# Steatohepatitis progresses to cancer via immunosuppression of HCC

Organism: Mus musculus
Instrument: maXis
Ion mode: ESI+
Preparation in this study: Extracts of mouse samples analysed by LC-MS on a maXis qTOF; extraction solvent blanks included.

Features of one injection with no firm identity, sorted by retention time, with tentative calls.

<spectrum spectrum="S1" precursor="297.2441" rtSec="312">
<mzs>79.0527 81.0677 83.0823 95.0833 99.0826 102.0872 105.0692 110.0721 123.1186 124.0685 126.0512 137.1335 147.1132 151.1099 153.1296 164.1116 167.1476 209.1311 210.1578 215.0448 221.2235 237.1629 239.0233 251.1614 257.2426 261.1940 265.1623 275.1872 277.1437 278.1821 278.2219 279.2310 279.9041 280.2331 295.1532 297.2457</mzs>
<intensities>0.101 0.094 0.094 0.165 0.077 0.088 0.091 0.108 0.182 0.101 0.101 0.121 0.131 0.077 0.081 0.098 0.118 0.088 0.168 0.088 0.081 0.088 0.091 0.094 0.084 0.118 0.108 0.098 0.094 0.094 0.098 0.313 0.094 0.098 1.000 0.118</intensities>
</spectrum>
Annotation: Best ion formula, uncertain: C18H33O3+. Much of the strong signal is not assigned to this ion.

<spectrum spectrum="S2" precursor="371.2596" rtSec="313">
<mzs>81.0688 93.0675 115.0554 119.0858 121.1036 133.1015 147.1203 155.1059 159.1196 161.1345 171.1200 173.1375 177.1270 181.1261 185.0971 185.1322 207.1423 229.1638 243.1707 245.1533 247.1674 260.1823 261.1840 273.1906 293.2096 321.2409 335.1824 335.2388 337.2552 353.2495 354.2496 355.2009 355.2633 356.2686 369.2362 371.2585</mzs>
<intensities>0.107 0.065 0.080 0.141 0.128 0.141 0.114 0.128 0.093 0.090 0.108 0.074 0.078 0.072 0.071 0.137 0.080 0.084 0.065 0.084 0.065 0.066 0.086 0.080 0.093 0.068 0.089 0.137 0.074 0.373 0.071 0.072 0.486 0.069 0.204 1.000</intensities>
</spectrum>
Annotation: The ion is C24H35O3+.

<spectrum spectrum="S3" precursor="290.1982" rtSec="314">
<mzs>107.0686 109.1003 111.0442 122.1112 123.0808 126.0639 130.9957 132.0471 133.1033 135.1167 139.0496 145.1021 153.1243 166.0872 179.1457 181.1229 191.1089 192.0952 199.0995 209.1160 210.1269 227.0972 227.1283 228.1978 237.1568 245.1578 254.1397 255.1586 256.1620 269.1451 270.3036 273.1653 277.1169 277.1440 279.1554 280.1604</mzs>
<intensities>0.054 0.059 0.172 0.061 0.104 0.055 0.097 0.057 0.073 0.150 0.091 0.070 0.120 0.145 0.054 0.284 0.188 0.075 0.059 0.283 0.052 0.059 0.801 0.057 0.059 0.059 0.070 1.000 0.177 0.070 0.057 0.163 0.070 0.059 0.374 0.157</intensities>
<assignment>"" "C8H13+" "C6H7O2+" "" "C8H11O+" "" "" "" "" "C10H15+" "" "C11H13+" "" "" "" "C11H17O2+" "C12H15O2+ (loss of C2H13NO3)" "" "" "C12H17O3+ (loss of C2H11NO2)" "" "" "C12H19O4+ (loss of C2H9NO)" "C13H26NO2+ (loss of CH2O3)" "" "" "" "C14H23O4+ (loss of H2O + NH3)" "" "" "" "" "" "" "" ""</assignment>
</spectrum>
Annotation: Best ion formula, uncertain: C14H28NO5+.

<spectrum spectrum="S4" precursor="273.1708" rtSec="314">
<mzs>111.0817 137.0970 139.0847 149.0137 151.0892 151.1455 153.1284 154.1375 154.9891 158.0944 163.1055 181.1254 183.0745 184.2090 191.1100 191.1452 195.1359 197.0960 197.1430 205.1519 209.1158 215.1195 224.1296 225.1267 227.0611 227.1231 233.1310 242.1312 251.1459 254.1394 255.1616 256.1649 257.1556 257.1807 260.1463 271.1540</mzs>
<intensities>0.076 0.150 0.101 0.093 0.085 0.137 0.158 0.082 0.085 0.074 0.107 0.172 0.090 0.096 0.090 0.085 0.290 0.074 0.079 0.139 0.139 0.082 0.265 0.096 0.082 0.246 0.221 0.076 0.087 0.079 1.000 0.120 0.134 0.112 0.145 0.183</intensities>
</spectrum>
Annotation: Best ion formula, uncertain: C14H25O5+. A better scan would help confirm this. Much of the strong signal is not assigned to this ion.

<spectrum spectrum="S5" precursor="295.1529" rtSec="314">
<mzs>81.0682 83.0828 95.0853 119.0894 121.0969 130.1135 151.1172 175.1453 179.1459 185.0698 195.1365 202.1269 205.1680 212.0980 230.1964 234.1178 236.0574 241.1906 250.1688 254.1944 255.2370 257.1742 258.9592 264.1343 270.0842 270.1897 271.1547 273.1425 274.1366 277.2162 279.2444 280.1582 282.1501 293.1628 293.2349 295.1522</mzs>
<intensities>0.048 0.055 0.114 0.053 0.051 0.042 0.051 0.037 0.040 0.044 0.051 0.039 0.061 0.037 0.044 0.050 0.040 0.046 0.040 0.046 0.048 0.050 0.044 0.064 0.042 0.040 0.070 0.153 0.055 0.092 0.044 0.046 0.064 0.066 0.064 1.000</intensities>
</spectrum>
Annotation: Best ion formula, uncertain: C14H24NaO5+. Another ion of the same compound would help confirm this.

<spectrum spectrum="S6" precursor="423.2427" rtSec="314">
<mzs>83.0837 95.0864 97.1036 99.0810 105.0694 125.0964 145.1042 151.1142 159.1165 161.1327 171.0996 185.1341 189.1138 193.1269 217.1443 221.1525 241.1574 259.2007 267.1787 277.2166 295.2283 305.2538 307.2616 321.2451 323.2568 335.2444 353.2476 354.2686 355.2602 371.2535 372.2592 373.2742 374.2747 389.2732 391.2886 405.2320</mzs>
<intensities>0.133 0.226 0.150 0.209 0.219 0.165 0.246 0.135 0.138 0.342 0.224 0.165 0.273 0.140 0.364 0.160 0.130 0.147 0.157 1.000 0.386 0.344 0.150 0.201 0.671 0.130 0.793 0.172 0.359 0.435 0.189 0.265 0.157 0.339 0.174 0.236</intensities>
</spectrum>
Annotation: Precursor loses H2O to 405.2320. Small ions: 95.0864 C7H11+.

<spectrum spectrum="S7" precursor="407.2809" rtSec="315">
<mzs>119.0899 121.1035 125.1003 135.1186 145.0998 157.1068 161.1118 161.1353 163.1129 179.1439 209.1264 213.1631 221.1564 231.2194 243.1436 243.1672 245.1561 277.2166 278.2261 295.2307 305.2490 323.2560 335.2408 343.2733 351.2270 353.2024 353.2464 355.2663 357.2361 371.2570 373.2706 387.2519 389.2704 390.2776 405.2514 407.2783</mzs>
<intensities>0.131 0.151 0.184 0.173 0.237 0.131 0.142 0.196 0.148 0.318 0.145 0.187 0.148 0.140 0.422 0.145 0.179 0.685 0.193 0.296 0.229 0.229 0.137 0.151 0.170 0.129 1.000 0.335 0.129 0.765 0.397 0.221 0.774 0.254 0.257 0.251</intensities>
<assignment>"" "" "" "C10H15+" "" "" "" "" "C11H15O+" "C12H19O+" "" "C16H21+" "" "" "" "" "C16H21O2+" "C18H29O2+" "" "" "C20H33O2+" "C20H35O3+ (loss of C4H4O2)" "C24H31O+ (loss of H8O4)" "" "" "" "C24H33O2+ (loss of 3 H2O)" "" "" "C24H35O3+ (loss of 2 H2O)" "" "" "C24H37O4+ (loss of H2O)" "" "" "C24H39O5+ precursor"</assignment>
</spectrum>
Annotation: Ion C24H39O5+, likely [M+H]+ of C24H38O5; structure open.
Possible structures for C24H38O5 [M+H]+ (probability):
3-alpha-7-beta-12-keto, CC(CCC(=O)O)C1CCC2C3C(O)CC4CC(O)CCC4(C)C3CC(=O)C12C 0.40
3alpha,12beta-Dihydroxy-11-oxo-5beta-cholan-24-oic Acid, CC(CCC(=O)O)C1CCC2C3CCC4CC(O)CCC4(C)C3C(=O)C(O)C12C 0.09
CC(CCC(=O)O)C1CCC2C3C(=O)C(O)C4CC(O)CCC4(C)C3CCC12C 0.05
something else 0.46

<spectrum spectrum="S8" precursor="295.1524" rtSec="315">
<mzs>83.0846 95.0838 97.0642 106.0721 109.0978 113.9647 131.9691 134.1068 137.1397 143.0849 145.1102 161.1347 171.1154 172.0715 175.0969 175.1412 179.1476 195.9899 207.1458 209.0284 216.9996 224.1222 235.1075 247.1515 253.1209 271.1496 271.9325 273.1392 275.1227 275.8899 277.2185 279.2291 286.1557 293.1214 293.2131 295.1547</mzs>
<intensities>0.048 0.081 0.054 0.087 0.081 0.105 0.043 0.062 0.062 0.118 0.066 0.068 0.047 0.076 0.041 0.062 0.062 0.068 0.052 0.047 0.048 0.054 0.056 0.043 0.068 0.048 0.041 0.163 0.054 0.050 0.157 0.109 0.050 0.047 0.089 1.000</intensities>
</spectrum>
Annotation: Best ion formula, uncertain: C14H24NaO5+. Another ion of the same compound would help confirm this.

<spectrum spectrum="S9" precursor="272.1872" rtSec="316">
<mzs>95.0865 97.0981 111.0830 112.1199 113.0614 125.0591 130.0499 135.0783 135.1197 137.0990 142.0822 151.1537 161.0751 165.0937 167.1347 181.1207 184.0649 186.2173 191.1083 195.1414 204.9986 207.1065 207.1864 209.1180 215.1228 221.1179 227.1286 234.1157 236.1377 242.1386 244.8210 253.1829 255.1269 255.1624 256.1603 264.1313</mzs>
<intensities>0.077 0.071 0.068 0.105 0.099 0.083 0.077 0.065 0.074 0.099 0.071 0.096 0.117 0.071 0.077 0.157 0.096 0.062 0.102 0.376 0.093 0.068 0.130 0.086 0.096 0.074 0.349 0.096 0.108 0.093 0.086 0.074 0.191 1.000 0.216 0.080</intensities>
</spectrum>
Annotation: Best ion formula, uncertain: C14H26NO4+. Another ion of the same compound would help confirm this.

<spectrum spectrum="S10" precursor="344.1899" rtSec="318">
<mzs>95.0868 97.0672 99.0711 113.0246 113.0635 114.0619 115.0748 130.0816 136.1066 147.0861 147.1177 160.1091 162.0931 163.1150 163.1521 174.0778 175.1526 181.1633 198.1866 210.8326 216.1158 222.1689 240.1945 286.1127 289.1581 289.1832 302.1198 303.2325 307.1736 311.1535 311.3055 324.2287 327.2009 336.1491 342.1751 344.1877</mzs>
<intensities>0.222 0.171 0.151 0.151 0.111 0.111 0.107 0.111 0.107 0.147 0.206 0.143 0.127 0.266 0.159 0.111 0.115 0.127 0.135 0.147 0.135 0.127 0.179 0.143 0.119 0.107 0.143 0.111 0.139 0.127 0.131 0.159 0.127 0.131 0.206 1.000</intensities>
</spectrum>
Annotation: Best ion formula, uncertain: C17H30NO4S+. A better scan would help confirm this.

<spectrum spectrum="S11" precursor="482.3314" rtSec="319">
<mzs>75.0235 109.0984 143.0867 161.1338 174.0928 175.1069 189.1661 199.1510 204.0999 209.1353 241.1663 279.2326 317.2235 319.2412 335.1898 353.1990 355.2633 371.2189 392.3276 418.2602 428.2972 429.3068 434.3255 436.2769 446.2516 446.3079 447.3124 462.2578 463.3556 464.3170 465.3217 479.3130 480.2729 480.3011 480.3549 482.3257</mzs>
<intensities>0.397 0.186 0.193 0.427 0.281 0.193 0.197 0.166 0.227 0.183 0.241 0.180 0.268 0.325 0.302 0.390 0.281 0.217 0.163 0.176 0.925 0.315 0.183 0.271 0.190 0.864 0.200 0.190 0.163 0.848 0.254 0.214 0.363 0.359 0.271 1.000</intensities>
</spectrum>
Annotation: Precursor loses 2 H2O to 446.3079, CH4S to 434.3255, 3 H2O to 428.2972. Small ions: 161.1338 C12H17+, 143.0867 C11H11+.

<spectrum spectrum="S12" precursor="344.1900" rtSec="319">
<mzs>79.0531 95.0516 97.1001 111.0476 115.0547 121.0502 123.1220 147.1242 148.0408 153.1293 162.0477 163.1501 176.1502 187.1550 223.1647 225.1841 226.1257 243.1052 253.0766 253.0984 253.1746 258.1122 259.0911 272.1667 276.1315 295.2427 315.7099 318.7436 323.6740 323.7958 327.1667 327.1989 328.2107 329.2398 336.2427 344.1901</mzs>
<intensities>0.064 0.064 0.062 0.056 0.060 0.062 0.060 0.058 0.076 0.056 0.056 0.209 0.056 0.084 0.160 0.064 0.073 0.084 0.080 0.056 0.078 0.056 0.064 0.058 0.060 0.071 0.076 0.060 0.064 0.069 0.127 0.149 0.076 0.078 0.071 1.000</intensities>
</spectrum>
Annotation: Best ion formula, uncertain: C17H30NO4S+. A better scan would help confirm this.

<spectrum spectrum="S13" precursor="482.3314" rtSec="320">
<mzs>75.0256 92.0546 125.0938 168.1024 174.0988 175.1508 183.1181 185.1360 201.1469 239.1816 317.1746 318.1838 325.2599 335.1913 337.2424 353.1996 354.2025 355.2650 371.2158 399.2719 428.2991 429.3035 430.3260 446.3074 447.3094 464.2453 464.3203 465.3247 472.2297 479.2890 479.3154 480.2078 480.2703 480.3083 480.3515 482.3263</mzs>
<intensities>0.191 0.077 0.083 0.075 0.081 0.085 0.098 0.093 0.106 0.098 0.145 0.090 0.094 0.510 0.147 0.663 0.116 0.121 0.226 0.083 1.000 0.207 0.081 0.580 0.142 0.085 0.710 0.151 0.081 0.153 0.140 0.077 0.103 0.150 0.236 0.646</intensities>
<assignment>"C3H7S+" "C3H10NS+" "" "C9H14NO2+" "" "C10H23S+" "C14H15+" "C11H21S+" "" "" "" "" "" "" "C17H37O4S+" "" "" "" "" "C26H39OS+ (loss of CH9NO3)" "C27H42NOS+ (loss of 3 H2O)" "" "" "C27H44NO2S+ (loss of 2 H2O)" "" "" "C27H46NO3S+ (loss of H2O)" "" "" "" "" "" "" "" "" "C27H48NO4S+ precursor"</assignment>
</spectrum>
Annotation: [M+H]+ of C27H47NO4S; a weak lead is CSCCNC(=O)CCC(C)C1CCC2C3C(O)C(O)C4CC(O)CCC4(C)C3CCC12C or something close to it. Likely class: Steroids and steroid derivatives.
Possible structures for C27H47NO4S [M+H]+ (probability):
CSCCNC(=O)CCC(C)C1CCC2C3C(O)C(O)C4CC(O)CCC4(C)C3CCC12C 0.38
CSCCNC1CCC2(C)C(C1)CC(O)C1C2CC(O)C2(C)C(C(C)CCC(=O)O)CCC12 0.15
CSCCNC(=O)CCC(C)C1CCC2C3C(O)CC4CC(O)CCC4(C)C3CC(O)C12C 0.03
something else 0.44

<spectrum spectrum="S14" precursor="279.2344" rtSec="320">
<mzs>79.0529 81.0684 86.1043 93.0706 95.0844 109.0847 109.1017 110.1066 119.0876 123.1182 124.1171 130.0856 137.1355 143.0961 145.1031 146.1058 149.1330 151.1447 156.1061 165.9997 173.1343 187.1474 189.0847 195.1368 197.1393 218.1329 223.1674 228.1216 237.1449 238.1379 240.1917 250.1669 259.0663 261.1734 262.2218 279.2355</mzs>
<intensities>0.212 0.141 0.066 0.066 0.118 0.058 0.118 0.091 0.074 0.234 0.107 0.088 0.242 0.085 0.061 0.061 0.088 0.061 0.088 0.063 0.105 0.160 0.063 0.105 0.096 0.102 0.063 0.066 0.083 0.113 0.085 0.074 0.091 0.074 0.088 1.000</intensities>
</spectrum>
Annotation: Small ions: 149.1330 C11H17+, 123.1182 C9H15+, 109.1017 C8H13+, 93.0706 C7H9+.

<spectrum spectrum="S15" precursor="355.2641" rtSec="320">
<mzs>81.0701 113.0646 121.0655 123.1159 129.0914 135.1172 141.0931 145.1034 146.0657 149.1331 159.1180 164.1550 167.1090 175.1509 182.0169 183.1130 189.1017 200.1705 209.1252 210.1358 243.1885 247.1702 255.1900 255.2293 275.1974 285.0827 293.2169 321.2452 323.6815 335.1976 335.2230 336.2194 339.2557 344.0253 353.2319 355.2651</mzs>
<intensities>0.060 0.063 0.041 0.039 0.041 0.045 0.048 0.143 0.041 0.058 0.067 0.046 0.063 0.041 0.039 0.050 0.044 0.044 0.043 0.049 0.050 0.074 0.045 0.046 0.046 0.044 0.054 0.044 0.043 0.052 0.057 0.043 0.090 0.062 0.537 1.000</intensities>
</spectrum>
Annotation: The ion is C24H35O2+. A better scan would help confirm this.
